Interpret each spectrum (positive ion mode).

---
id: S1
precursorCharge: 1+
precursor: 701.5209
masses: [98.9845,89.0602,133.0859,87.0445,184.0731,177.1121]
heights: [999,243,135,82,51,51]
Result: Low-mass fragments fit 89.0602 C4H9O2+, 87.0445 C4H7O2+. Often a marker: 89.0602 (polyethylene glycol unit); isomers are possible. RT = 5.2 min

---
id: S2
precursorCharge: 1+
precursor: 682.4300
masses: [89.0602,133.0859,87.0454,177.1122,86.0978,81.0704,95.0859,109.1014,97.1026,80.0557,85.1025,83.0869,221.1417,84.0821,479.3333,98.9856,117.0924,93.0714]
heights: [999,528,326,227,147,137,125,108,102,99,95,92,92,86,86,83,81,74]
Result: Tentative formulas, best first: C40H60NO8+ (score 0.19, explains 81%). Low-mass fragments fit 117.0924 C6H13O2+, 109.1014 C8H13+, 97.1026 C7H13+, 95.0859 C7H11+, 93.0714 C7H9+, 89.0602 C4H9O2+, 87.0454 C4H7O2+, 86.0978 C5H12N+, 85.1025 C6H13+, 84.0821 C5H10N+, 83.0869 C6H11+, 81.0704 C6H9+. Often a marker: 89.0602 (polyethylene glycol unit); isomers are possible. RT = 5.2 min

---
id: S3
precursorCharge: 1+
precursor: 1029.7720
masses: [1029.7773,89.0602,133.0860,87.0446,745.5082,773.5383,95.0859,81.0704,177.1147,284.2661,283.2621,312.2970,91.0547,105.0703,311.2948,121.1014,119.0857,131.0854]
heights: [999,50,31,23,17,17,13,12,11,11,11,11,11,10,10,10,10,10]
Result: Low-mass fragments fit 121.1014 C9H13+, 119.0857 C9H11+, 105.0703 C8H9+, 95.0859 C7H11+, 91.0547 C7H7+, 89.0602 C4H9O2+, 87.0446 C4H7O2+, 81.0704 C6H9+. Often a marker: 91.0547 (benzyl or tropylium), 89.0602 (polyethylene glycol unit); isomers are possible. RT = 5.5 min

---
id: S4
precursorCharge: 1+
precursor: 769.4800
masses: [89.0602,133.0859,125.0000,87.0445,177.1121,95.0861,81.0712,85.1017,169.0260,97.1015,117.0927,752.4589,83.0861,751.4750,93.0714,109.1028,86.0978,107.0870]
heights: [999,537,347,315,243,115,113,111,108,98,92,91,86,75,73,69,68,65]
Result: Low-mass fragments fit 109.1028 C8H13+, 107.0870 C8H11+, 97.1015 C7H13+, 95.0861 C7H11+, 93.0714 C7H9+, 89.0602 C4H9O2+, 87.0445 C4H7O2+, 86.0978 C5H12N+, 85.1017 C6H13+, 83.0861 C6H11+, 81.0712 C6H9+. Often a marker: 89.0602 (polyethylene glycol unit); isomers are possible. RT = 5.2 min

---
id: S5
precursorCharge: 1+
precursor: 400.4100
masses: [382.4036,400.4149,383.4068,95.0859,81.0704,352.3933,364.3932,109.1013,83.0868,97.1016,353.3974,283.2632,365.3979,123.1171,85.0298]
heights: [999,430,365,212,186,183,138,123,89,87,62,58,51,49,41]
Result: Low-mass fragments fit 109.1013 C8H13+, 97.1016 C7H13+, 95.0859 C7H11+, 83.0868 C6H11+, 81.0704 C6H9+. RT = 5.5 min

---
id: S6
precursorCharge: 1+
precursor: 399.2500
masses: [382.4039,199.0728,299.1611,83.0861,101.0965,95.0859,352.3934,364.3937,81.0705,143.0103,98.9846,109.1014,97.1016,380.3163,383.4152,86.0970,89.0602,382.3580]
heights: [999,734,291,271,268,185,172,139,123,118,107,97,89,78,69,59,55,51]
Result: The ion is C18H40O7P+. Estimated probability 0.96. RT = 5.3 min.
Annotated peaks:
299.1611 C12H28O6P+ (C6H12O lost)
199.0728 C6H16O5P+
143.0103 C2H8O5P+
109.1014 C8H13+
101.0965 C6H13O+
98.9846 H4O4P+
97.1016 C7H13+
95.0859 C7H11+
89.0602 C4H9O2+
83.0861 C6H11+
81.0705 C6H9+

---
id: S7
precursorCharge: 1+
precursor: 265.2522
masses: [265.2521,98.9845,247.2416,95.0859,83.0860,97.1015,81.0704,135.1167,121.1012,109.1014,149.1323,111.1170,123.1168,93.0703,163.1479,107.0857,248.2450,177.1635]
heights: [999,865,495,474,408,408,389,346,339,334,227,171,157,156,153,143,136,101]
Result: The ion is C18H33O+. Estimated probability 1.00. RT = 5.4 min.
Annotated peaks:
265.2521 C18H33O+ precursor
247.2416 C18H31+ (H2O lost)
177.1635 C13H21+ (C5H12O lost)
163.1479 C12H19+ (C6H14O lost)
149.1323 C11H17+ (C7H16O lost)
135.1167 C10H15+ (C8H18O lost)
123.1168 C9H15+ (C9H18O lost)
121.1012 C9H13+ (C9H20O lost)
111.1170 C8H15+ (C10H18O lost)
109.1014 C8H13+ (C10H20O lost)
107.0857 C8H11+ (C10H22O lost)
97.1015 C7H13+ (C11H20O lost)
95.0859 C7H11+ (C11H22O lost)
93.0703 C7H9+ (C11H24O lost)
83.0860 C6H11+ (C12H22O lost)
81.0704 C6H9+ (C12H24O lost)

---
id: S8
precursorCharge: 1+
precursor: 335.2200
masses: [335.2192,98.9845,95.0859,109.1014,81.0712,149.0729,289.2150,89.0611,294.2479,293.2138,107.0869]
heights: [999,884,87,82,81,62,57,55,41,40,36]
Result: Tentative composition C18H32NaO4+. Another ion of the same compound would help confirm this. Estimated probability 0.88. RT = 5.3 min.
Annotated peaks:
335.2192 C18H32NaO4+ precursor
293.2138 C18H29O3+ (H3NaO lost)
289.2150 C17H30NaO2+ (CH2O2 lost)
109.1014 C8H13+
107.0869 C8H11+
95.0859 C7H11+
81.0712 C6H9+

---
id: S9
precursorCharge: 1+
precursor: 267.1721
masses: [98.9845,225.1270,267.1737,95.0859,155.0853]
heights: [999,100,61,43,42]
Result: Tentative formulas, best first: C12H28O4P+ (score 0.24, explains 81%). Neutral losses: C3H6 to 225.1270. RT = 5.4 min

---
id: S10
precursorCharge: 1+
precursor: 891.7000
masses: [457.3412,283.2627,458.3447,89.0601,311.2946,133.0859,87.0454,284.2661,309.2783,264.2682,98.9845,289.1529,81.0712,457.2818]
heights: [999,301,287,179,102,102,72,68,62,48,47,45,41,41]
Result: Low-mass fragments fit 89.0601 C4H9O2+, 87.0454 C4H7O2+. Often a marker: 89.0601 (polyethylene glycol unit); isomers are possible. RT = 5.7 min

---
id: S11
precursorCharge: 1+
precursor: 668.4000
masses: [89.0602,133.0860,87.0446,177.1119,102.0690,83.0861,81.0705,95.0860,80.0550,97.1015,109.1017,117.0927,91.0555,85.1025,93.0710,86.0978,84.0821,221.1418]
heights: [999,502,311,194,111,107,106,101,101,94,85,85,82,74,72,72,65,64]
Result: Tentative formulas, best first: C35H58NO11+ (score 0.22, explains 88%). Low-mass fragments fit 109.1017 C8H13+, 97.1015 C7H13+, 95.0860 C7H11+, 93.0710 C7H9+, 91.0555 C7H7+, 89.0602 C4H9O2+, 87.0446 C4H7O2+, 86.0978 C5H12N+, 85.1025 C6H13+, 84.0821 C5H10N+, 83.0861 C6H11+, 81.0705 C6H9+. Often a marker: 89.0602 (polyethylene glycol unit); isomers are possible. RT = 5.2 min

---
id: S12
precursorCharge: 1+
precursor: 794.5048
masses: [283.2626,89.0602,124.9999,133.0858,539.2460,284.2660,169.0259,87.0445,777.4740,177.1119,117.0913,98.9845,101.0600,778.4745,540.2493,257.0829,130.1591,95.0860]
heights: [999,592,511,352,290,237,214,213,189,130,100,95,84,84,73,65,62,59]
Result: Low-mass fragments fit 130.1591 C8H20N+, 95.0860 C7H11+, 89.0602 C4H9O2+, 87.0445 C4H7O2+. Often a marker: 89.0602 (polyethylene glycol unit); isomers are possible. RT = 5.7 min

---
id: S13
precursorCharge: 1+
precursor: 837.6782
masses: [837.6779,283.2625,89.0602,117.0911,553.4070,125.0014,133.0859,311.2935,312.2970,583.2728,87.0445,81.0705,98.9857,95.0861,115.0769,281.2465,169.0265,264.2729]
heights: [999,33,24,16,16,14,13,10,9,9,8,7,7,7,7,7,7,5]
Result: Low-mass fragments fit 115.0769 C6H11O2+, 95.0861 C7H11+, 89.0602 C4H9O2+, 87.0445 C4H7O2+, 81.0705 C6H9+. Often a marker: 89.0602 (polyethylene glycol unit); isomers are possible. RT = 5.8 min

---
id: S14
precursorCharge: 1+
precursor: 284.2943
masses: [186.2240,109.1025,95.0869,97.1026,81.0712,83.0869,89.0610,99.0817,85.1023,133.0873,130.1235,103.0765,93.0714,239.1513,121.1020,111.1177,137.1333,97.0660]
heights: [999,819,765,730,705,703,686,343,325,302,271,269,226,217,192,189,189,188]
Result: Low-mass fragments fit 111.1177 C8H15+, 99.0817 C6H11O+, 97.1026 C7H13+, 85.1023 C6H13+, 83.0869 C6H11+, 81.0712 C6H9+. RT = 5.8 min

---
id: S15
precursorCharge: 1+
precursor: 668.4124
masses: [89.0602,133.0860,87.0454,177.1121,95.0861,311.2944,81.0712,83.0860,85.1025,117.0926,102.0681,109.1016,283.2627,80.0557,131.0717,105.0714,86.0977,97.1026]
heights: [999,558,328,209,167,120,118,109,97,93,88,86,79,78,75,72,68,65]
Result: Tentative formulas, best first: C32H63NO11P+ (score 0.30, explains 93%). Low-mass fragments fit 117.0926 C6H13O2+, 109.1016 C8H13+, 105.0714 C8H9+, 97.1026 C7H13+, 95.0861 C7H11+, 89.0602 C4H9O2+, 87.0454 C4H7O2+, 86.0977 C5H12N+, 85.1025 C6H13+, 83.0860 C6H11+, 81.0712 C6H9+. Often a marker: 89.0602 (polyethylene glycol unit); isomers are possible. RT = 5.4 min

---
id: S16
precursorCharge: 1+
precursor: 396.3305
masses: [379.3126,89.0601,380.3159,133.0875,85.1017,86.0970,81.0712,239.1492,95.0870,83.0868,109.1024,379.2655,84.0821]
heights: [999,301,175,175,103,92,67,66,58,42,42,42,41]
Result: Likely formula C20H42O6 ([M+NH4]+, ion C20H46NO6+). Some main peaks are unassigned, so the spectrum may be mixed. RT = 5.2 min

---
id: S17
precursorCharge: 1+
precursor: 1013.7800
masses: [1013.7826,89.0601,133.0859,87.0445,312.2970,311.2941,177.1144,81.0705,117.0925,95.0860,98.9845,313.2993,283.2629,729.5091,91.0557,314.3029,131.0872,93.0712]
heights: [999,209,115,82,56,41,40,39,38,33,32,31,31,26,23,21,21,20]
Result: Low-mass fragments fit 131.0872 C10H11+, 117.0925 C6H13O2+, 95.0860 C7H11+, 93.0712 C7H9+, 91.0557 C7H7+, 89.0601 C4H9O2+, 87.0445 C4H7O2+, 81.0705 C6H9+. Often a marker: 89.0601 (polyethylene glycol unit); isomers are possible. RT = 5.6 min

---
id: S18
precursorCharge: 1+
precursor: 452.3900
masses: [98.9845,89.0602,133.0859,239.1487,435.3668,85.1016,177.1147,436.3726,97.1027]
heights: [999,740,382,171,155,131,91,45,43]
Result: Likely formula C24H50O6 ([M+NH4]+, ion C24H54NO6+). Estimated probability 0.98. RT = 5.7 min.
Chance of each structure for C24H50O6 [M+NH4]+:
0.35 CCCCCCCCCCCCCCOCCOCCOCCOCCOCCO
0.65 none of these
Annotated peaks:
435.3668 C24H51O6+ (NH3 lost)
239.1487 C10H23O6+
97.1027 C7H13+
85.1016 C6H13+

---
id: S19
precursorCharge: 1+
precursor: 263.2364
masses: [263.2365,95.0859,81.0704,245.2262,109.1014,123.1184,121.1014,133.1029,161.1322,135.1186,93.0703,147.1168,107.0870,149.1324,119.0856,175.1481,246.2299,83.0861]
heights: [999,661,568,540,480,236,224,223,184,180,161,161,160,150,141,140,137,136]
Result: The ion is C18H31O+. Estimated probability 1.00. RT = 5.3 min.
Annotated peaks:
263.2365 C18H31O+ precursor
245.2262 C18H29+ (H2O lost)
175.1481 C13H19+ (C5H12O lost)
161.1322 C12H17+ (C6H14O lost)
149.1324 C11H17+ (C7H14O lost)
147.1168 C11H15+ (C7H16O lost)
123.1184 C9H15+ (C9H16O lost)
121.1014 C9H13+ (C9H18O lost)
119.0856 C9H11+ (C9H20O lost)
109.1014 C8H13+ (C10H18O lost)
107.0870 C8H11+ (C10H20O lost)
95.0859 C7H11+ (C11H20O lost)
93.0703 C7H9+ (C11H22O lost)
83.0861 C6H11+ (C12H20O lost)
81.0704 C6H9+ (C12H22O lost)

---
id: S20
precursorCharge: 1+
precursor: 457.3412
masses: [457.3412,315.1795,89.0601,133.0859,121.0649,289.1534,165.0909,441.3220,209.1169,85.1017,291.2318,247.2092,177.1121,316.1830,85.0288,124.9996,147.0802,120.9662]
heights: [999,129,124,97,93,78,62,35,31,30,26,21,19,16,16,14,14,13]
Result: Low-mass fragments fit 89.0601 C4H9O2+, 85.1017 C6H13+, 85.0288 C4H5O2+. Often a marker: 89.0601 (polyethylene glycol unit); isomers are possible. RT = 5.4 min

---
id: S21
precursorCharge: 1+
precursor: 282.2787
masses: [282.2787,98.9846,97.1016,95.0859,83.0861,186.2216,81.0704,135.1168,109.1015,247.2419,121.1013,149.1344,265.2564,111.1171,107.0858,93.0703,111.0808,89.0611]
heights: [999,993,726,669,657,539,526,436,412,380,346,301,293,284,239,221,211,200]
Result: The ion is C18H36NO+. Estimated probability 1.00. RT = 5.2 min.
Annotated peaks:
282.2787 C18H36NO+ precursor
247.2419 C18H31+ (H2O + NH3 lost)
186.2216 C12H28N+ (C6H8O lost)
135.1168 C10H15+ (C8H21NO lost)
121.1013 C9H13+ (C9H23NO lost)
111.1171 C8H15+ (C10H21NO lost)
111.0808 C7H11O+ (C11H25N lost)
109.1015 C8H13+ (C10H23NO lost)
107.0858 C8H11+ (C10H25NO lost)
97.1016 C7H13+ (C11H23NO lost)
95.0859 C7H11+ (C11H25NO lost)
93.0703 C7H9+ (C11H27NO lost)
83.0861 C6H11+ (C12H25NO lost)
81.0704 C6H9+

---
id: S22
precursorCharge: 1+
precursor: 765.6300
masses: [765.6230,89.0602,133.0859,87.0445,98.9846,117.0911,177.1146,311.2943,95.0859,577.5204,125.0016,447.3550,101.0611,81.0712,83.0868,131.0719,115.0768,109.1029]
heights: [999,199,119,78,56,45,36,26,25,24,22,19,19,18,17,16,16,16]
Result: Low-mass fragments fit 115.0768 C6H11O2+, 101.0611 C5H9O2+, 95.0859 C7H11+, 89.0602 C4H9O2+, 87.0445 C4H7O2+, 83.0868 C6H11+, 81.0712 C6H9+. Often a marker: 89.0602 (polyethylene glycol unit); isomers are possible. RT = 5.6 min

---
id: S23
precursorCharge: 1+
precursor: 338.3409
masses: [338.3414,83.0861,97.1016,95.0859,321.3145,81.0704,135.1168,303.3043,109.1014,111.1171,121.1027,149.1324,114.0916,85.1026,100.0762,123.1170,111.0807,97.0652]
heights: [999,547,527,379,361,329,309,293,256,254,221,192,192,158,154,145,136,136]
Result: Likely formula C22H43NO ([M+H]+, ion C22H44NO+). Class: Fatty Acyls. Estimated probability 0.98. RT = 5.6 min.
Annotated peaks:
338.3414 C22H44NO+ precursor
321.3145 C22H41O+ (NH3 lost)
303.3043 C22H39+ (H2O + NH3 lost)
149.1324 C11H17+ (C11H27NO lost)
135.1168 C10H15+
123.1170 C9H15+
121.1027 C9H13+
114.0916 C6H12NO+
111.1171 C8H15+
111.0807 C7H11O+
109.1014 C8H13+
100.0762 C5H10NO+
97.1016 C7H13+
97.0652 C6H9O+
95.0859 C7H11+
85.1026 C6H13+
83.0861 C6H11+
81.0704 C6H9+

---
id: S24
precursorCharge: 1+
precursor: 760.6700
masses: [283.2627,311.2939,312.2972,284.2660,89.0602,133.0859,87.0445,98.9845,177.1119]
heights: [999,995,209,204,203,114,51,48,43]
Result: Likely CCCCCCCCCCCCCCCCCC(=O)OCCOCCOCCOCCOCCOC(=O)CCCCCCCCCCCCCCC or a close isomer (C44H86O8, [M+NH4]+). Estimated probability 0.76. RT = 5.7 min.
Chance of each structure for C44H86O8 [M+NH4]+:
0.76 CCCCCCCCCCCCCCCCCC(=O)OCCOCCOCCOCCOCCOC(=O)CCCCCCCCCCCCCCC
0.24 none of these
Annotated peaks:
311.2939 C20H39O2+
283.2627 C18H35O2+
87.0445 C4H7O2+

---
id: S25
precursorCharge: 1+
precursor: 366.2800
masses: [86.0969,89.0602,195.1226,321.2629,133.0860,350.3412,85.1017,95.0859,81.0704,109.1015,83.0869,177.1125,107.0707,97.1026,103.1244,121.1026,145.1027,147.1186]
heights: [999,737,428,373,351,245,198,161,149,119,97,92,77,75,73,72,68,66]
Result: Low-mass fragments fit 145.1027 C11H13+, 121.1026 C9H13+, 109.1015 C8H13+, 107.0707 C4H11O3+, 103.1244 C5H15N2+, 97.1026 C7H13+, 95.0859 C7H11+, 89.0602 C4H9O2+, 86.0969 C5H12N+, 85.1017 C6H13+, 83.0869 C6H11+, 81.0704 C6H9+. Often a marker: 89.0602 (polyethylene glycol unit), 86.0969 (leucine or isoleucine immonium); isomers are possible. RT = 5.3 min

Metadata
Mass spectrometer: Q Exactive
Study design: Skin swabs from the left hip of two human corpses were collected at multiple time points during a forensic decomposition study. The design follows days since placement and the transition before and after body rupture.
Run type: blank
Project: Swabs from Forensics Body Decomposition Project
